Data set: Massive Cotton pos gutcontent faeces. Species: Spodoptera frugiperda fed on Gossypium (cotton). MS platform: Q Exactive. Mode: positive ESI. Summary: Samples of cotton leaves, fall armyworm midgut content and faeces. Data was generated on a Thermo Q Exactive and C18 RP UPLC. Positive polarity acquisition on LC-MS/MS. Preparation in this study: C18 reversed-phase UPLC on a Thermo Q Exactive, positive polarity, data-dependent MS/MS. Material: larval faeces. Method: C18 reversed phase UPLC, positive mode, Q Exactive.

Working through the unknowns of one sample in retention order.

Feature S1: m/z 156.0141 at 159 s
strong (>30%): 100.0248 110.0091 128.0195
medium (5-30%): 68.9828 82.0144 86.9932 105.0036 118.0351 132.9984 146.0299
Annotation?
Reads as magnesium adduct ion (MgC4H6NO4+).

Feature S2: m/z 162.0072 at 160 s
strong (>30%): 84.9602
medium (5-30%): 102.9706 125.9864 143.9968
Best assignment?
Reads as inorganic or metal-containing ion.

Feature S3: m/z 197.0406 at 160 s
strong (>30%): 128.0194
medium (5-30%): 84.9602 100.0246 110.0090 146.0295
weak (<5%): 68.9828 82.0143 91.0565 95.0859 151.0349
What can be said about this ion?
Reads as magnesium adduct ion (MgC6H9N2O4+). This scan alone may not settle the call.

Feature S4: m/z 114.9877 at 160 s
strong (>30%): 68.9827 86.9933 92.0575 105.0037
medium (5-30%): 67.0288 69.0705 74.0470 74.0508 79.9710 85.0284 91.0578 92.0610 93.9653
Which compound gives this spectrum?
Reads as magnesium adduct ion (MgC2H3O4+).

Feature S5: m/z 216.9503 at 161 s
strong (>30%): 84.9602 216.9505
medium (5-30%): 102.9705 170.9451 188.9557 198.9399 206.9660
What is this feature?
Reads as inorganic or metal-containing ion.

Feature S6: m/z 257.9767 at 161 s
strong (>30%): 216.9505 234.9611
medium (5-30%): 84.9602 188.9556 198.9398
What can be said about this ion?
Reads as inorganic or metal-containing ion.

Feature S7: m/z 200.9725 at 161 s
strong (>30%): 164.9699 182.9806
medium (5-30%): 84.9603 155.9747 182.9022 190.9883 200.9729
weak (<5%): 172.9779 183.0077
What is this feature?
Reads as inorganic or metal-containing ion.

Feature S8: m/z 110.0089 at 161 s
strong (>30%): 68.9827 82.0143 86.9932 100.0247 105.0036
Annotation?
Reads as magnesium adduct ion (MgC3H4NO2+).

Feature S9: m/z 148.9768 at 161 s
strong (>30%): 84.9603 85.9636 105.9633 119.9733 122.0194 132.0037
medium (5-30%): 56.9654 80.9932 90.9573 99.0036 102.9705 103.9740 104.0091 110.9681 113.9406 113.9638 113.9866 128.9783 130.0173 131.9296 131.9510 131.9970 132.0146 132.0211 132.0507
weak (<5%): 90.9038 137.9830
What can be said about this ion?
Reads as inorganic or metal-containing ion.

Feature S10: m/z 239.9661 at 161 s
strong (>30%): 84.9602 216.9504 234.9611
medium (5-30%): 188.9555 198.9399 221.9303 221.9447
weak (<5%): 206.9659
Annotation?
Reads as inorganic or metal-containing ion.

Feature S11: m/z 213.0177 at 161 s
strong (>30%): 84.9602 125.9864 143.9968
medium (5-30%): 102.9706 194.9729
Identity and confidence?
Reads as calcium adduct ion (CaC6H9N2O4+).

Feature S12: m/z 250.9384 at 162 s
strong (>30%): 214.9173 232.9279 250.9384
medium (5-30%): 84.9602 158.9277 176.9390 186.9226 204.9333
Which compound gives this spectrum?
Reads as inorganic or metal-containing ion.

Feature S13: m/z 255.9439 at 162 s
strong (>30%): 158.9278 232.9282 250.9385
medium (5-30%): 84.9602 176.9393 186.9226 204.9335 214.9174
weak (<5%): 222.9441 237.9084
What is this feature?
Reads as inorganic or metal-containing ion.

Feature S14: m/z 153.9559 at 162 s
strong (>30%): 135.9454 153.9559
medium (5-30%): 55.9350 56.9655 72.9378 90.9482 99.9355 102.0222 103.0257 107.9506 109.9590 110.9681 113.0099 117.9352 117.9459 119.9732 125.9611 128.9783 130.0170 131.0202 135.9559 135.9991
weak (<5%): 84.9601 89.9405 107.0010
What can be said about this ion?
Reads as inorganic or metal-containing ion.

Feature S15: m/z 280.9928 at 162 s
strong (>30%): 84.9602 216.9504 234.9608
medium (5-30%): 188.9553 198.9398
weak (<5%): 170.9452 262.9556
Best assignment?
Reads as inorganic or metal-containing ion.

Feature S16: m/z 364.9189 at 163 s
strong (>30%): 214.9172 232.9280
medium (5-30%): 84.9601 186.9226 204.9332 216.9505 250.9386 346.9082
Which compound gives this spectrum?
Reads as inorganic or metal-containing ion.
